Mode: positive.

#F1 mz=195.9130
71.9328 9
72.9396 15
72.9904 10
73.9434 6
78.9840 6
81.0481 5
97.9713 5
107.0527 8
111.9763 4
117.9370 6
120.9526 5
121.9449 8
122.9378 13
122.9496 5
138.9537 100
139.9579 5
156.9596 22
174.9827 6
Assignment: Reads as inorganic or metal-containing ion. Retention time: 0.0 min.

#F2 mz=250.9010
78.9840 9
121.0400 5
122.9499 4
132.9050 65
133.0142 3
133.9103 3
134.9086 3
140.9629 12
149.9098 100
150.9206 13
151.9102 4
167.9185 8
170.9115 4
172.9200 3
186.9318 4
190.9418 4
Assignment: Reads as inorganic or metal-containing ion. Retention time: 0.1 min.

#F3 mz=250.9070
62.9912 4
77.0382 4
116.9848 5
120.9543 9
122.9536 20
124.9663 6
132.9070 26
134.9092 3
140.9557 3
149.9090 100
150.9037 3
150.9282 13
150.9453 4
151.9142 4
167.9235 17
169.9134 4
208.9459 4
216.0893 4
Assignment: Reads as inorganic or metal-containing ion. Retention time: 0.1 min.

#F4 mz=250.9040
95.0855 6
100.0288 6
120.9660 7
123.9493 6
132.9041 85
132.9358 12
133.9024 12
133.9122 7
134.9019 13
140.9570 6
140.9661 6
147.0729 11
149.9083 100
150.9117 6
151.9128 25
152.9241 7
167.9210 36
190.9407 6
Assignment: Reads as inorganic or metal-containing ion. Retention time: 0.3 min.

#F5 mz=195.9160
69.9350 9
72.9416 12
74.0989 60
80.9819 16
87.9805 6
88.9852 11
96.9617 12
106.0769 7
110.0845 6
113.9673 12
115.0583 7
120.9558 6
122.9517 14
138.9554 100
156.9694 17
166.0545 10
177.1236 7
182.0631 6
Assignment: Reads as inorganic or metal-containing ion. Retention time: 0.5 min.

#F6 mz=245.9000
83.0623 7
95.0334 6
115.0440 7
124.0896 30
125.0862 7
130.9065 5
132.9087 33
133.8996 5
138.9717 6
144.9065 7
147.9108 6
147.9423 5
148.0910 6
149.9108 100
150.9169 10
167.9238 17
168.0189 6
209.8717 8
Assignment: Reads as inorganic or metal-containing ion. Retention time: 0.5 min.

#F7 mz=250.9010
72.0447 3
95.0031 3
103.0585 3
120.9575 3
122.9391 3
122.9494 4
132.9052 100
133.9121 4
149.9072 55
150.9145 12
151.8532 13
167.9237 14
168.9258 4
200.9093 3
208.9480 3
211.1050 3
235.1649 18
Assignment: Reads as inorganic or metal-containing ion. Retention time: 0.5 min.

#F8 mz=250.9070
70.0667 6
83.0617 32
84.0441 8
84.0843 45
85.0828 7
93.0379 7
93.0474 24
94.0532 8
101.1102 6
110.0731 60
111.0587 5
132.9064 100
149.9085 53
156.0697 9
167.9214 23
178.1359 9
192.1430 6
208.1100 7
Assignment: Reads as inorganic or metal-containing ion. This scan alone may not settle the call. Retention time: 0.6 min.

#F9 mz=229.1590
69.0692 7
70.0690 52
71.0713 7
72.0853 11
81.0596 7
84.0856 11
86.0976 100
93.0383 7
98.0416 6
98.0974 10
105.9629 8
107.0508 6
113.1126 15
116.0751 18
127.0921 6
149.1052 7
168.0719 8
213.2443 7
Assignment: No annotation. Retention time: 0.8 min.

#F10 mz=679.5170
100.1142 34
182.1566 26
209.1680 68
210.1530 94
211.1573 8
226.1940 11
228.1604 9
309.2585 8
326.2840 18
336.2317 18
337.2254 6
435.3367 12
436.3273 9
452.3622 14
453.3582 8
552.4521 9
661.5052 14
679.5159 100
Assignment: Composition C36H67N6O6+; not identified further. Some main peaks are unassigned, so the spectrum may be mixed. Retention time: 0.9 min.

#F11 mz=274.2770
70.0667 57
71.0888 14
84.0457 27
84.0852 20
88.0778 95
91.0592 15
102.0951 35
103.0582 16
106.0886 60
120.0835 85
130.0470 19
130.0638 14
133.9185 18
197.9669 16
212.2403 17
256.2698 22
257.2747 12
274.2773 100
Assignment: Composition C16H36NO2+; not identified further. Some main peaks are unassigned, so the spectrum may be mixed. Retention time: 1.0 min.

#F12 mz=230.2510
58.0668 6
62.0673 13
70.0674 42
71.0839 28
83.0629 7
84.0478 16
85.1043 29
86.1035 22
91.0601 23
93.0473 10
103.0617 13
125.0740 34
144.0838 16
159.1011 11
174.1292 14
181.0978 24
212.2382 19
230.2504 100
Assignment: No annotation. Retention time: 1.0 min.

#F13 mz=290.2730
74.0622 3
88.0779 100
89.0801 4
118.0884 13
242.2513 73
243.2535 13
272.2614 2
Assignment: Tentative composition C16H36NO3+. Some main peaks are unassigned, so the spectrum may be mixed. Retention time: 1.0 min.

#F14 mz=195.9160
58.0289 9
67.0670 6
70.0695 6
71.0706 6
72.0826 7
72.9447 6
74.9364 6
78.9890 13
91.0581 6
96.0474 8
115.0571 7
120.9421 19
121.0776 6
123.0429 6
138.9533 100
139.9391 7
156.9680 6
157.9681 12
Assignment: No confident match or formula. Retention time: 1.3 min.

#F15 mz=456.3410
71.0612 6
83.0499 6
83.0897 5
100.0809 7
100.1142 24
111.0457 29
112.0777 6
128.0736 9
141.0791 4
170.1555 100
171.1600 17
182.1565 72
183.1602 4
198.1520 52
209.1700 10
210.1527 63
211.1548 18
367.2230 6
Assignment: By mass alone: 170.1555 C10H20NO+, 83.0499 C5H7O+, 71.0612 C3H7N2+. Retention time: 1.3 min.

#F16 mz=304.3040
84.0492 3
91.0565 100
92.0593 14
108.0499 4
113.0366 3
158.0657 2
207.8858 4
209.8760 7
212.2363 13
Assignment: Tentative composition C21H38N+. This scan alone may not settle the call. Some main peaks are unassigned, so the spectrum may be mixed. Retention time: 1.4 min.

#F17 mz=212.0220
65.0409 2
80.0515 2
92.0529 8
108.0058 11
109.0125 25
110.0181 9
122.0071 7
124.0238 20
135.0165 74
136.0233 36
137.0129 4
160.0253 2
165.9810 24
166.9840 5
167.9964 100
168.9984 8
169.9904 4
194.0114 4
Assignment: Composition C9H10NOS2+; not identified further. This scan alone may not settle the call. Retention time: 1.8 min.

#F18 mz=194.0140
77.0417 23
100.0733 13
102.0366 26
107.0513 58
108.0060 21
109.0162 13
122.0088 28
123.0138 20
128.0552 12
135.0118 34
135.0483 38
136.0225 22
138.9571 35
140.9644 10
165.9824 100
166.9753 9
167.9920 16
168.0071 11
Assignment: Mass differences fit C2H4 to 165.9824. Retention time: 1.8 min.

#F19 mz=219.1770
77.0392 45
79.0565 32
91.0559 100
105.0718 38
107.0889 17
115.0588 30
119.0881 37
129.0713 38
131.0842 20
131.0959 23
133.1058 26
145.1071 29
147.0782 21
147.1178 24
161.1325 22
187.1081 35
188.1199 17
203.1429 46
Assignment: Tentative composition C15H23O+. Some main peaks are unassigned, so the spectrum may be mixed. Retention time: 2.1 min.

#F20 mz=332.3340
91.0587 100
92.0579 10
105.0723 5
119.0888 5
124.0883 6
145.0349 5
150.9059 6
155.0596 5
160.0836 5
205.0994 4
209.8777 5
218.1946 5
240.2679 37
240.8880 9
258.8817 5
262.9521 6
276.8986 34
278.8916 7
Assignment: Composition C23H42N+; not identified further. This scan alone may not settle the call. Some main peaks are unassigned, so the spectrum may be mixed. Retention time: 2.2 min.

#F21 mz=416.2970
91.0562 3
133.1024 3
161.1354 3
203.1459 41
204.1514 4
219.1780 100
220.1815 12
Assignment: Tentative composition C29H38NO+. Some main peaks are unassigned, so the spectrum may be mixed. Retention time: 2.2 min.

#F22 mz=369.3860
86.0946 9
95.0905 7
106.0858 4
109.0331 4
135.0476 4
144.0484 7
156.1085 7
163.1599 6
167.0069 4
167.1070 4
167.9970 6
218.9411 4
224.1711 5
271.8391 7
287.8456 23
324.3295 100 C21H42NO+
325.3295 22
339.1942 6
Assignment: Tentative composition C23H49N2O+. Retention time: 2.4 min.
Possible structures for C23H48N2O [M+H]+ (probability): 0.46 Stearamidopropyl dimethylamine, CCCCCCCCCCCCCCCCCC(=O)NCCCN(C)C | 0.11 N-[3-(dimethylamino)propyl]-16-methylheptadecanamide, CC(C)CCCCCCCCCCCCCCC(=O)NCCCN(C)C | 0.43 not listed

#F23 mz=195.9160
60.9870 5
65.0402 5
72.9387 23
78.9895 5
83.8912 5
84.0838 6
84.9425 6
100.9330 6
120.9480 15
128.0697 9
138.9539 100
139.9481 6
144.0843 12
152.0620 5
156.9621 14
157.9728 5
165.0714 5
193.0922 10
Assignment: Reads as inorganic or metal-containing ion. Retention time: 2.6 min.

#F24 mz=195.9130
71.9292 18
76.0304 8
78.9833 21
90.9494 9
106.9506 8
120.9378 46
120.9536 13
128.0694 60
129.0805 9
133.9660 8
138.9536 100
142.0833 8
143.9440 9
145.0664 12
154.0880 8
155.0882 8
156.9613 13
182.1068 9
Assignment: No confident match or formula. Retention time: 2.7 min.

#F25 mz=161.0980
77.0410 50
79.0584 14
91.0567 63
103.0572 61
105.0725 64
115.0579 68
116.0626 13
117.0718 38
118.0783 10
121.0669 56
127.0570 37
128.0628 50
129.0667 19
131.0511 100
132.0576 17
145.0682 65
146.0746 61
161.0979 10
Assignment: Tentative composition C11H13O+. This scan alone may not settle the call. Some main peaks are unassigned, so the spectrum may be mixed. Retention time: 2.7 min.

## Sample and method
Mass spectrometer: Xevo G2 Q-Tof
Preparation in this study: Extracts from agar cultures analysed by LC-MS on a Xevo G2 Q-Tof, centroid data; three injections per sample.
Medium: LB
Run type: medium control
Dataset: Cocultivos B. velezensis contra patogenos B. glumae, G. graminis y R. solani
